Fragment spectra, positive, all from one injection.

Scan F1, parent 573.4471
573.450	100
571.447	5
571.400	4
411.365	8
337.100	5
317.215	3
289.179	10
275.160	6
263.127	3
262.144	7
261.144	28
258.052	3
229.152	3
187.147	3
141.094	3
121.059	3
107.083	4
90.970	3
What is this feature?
Best ion formula, uncertain: C36H61O5+. A better scan would help confirm this. RT = 565 s

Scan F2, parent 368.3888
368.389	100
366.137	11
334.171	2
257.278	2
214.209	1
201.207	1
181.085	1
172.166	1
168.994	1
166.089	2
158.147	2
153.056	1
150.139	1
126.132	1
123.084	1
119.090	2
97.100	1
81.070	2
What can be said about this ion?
Small ions: 81.070 C6H9+. RT = 567 s

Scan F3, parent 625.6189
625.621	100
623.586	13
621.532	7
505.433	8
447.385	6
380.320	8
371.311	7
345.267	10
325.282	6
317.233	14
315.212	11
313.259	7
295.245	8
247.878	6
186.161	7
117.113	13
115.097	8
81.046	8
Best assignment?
Small ions: 117.113 C4H13N4+, 115.097 C4H11N4+. RT = 578 s

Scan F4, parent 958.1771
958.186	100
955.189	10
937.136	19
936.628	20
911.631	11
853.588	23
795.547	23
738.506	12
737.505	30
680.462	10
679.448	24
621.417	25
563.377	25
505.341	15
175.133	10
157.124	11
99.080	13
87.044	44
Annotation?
Small ions: 99.080 C6H11O+, 87.044 C4H7O2+. RT = 590 s

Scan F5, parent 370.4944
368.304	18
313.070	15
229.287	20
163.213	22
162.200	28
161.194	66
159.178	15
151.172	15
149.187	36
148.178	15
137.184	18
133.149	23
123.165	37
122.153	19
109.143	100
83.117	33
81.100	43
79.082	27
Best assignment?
Unassigned. RT = 577 s

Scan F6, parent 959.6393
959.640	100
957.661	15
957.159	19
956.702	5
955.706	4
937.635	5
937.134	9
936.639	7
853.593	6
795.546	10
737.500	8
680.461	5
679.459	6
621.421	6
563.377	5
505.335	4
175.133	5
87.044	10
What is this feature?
Small ions: 87.044 C4H7O2+. RT = 590 s

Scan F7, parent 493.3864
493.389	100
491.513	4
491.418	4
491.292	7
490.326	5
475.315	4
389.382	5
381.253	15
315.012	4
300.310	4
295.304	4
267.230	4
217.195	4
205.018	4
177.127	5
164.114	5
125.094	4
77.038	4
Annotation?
Best ion formula, uncertain: C28H54NaO5+. A better scan would help confirm this. RT = 570 s

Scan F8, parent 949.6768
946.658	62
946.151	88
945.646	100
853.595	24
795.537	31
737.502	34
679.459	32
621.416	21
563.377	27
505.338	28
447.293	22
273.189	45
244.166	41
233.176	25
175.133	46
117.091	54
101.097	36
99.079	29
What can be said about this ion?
Small ions: 117.091 C6H13O2+, 101.097 C6H13O+. RT = 586 s

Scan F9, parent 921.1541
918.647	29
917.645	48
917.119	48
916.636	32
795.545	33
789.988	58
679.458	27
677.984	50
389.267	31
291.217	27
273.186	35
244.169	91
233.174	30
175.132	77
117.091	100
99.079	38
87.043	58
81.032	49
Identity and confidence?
Small ions: 117.091 C6H13O2+, 87.043 C4H7O2+. RT = 567 s

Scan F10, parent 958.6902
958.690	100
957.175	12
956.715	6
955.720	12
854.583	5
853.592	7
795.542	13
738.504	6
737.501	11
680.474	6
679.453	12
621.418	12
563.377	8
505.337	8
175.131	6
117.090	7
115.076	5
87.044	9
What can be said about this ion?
Small ions: 87.044 C4H7O2+. RT = 586 s

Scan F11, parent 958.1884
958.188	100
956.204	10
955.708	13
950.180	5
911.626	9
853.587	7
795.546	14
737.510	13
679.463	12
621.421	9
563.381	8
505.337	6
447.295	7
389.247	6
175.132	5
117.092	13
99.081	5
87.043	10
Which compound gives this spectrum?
Small ions: 87.043 C4H7O2+. RT = 588 s

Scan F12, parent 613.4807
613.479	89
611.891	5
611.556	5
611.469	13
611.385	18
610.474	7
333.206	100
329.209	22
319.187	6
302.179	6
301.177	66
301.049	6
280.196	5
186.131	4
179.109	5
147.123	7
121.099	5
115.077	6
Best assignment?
Best ion formula, uncertain: C39H65O5+. A better scan would help confirm this. RT = 589 s.
Fragment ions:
  m/z 613.479 C39H65O5+ (precursor)
  m/z 333.206 C20H29O4+
  m/z 329.209 C21H29O3+

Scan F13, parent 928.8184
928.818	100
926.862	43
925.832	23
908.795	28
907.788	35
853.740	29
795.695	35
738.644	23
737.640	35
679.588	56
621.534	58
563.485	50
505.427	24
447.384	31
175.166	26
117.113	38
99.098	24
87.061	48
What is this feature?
Small ions: 117.113 C4H13N4+. RT = 577 s

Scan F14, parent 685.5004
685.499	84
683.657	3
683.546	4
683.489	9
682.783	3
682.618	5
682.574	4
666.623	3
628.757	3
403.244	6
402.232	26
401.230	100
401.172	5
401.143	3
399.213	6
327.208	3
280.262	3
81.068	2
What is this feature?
Best ion formula, uncertain: C40H70NaO7+. RT = 569 s.
Fragment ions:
  m/z 685.499 C40H70NaO7+ (precursor)
  m/z 403.244 C22H36NaO5+
  m/z 401.230 C22H34NaO5+
  m/z 399.213 C22H32NaO5+

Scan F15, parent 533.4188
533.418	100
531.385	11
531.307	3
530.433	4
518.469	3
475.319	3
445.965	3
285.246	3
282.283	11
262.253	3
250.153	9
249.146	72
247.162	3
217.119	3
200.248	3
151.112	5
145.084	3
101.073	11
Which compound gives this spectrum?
Best ion formula, uncertain: C33H57O5+. RT = 569 s

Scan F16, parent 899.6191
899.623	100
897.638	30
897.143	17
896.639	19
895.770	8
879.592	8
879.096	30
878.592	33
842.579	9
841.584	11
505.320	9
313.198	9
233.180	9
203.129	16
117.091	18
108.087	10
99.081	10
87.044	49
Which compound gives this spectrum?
Small ions: 117.091 C6H13O2+, 99.081 C6H11O+, 87.044 C4H7O2+. RT = 568 s

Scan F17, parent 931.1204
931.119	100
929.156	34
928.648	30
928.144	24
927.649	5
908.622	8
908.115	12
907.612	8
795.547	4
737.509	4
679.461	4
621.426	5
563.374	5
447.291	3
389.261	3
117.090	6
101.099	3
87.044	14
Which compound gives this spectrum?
Small ions: 87.044 C4H7O2+. RT = 578 s

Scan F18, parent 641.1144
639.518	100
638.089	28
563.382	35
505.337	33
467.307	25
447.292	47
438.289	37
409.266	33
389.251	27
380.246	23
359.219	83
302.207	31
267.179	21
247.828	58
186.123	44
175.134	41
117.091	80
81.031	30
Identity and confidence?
Best ion formula, uncertain: C30H25O16+. A better scan would help confirm this. Some main peaks are unassigned, so the spectrum may be mixed. RT = 586 s

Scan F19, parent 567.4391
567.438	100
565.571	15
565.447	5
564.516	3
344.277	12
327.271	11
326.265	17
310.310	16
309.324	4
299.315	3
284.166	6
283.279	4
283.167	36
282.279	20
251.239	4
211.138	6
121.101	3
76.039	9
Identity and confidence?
Small ions: 121.101 C9H13+, 76.039 C2H6NO2+. RT = 584 s

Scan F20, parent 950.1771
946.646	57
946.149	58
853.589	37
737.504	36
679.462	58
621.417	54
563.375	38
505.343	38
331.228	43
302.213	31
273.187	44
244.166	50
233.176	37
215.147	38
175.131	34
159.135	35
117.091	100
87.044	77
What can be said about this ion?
Small ions: 117.091 C6H13O2+, 87.044 C4H7O2+. RT = 588 s

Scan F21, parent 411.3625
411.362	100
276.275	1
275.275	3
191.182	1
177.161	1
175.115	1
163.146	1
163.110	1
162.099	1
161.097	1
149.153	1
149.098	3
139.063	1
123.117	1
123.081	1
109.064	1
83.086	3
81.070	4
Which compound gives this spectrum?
Ion formula C29H47O+; adduct and structure open. RT = 578 s

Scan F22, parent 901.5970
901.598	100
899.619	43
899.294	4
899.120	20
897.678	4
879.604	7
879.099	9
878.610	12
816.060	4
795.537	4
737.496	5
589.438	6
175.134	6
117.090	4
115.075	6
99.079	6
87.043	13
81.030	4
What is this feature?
Small ions: 115.075 C6H11O2+. RT = 568 s

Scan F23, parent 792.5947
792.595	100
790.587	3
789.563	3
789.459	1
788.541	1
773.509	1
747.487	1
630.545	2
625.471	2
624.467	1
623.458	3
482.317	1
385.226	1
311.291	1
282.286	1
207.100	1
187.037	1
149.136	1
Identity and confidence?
Best ion formula, uncertain: C44H83NNaO9+. This ion alone may not settle the call. RT = 578 s

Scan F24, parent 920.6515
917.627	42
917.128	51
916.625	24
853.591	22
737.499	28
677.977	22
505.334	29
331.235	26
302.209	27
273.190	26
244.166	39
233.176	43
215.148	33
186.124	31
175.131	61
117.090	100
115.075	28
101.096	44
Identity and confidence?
Small ions: 115.075 C6H11O2+. RT = 569 s

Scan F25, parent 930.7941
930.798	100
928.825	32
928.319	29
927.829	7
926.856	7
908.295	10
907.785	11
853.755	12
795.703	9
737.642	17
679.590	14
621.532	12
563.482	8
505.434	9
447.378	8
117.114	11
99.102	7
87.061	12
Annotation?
Small ions: 117.114 C4H13N4+. RT = 577 s

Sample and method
Source: Homo sapiens
Mass spectrometer: maXis
Preparation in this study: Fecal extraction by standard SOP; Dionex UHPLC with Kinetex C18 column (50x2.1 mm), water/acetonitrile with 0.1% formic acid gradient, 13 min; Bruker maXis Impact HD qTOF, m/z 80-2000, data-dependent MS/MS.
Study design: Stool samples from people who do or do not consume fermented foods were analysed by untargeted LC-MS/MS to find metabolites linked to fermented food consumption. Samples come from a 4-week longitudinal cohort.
Material: feces
Data set: Danone fermentation study
MassIVE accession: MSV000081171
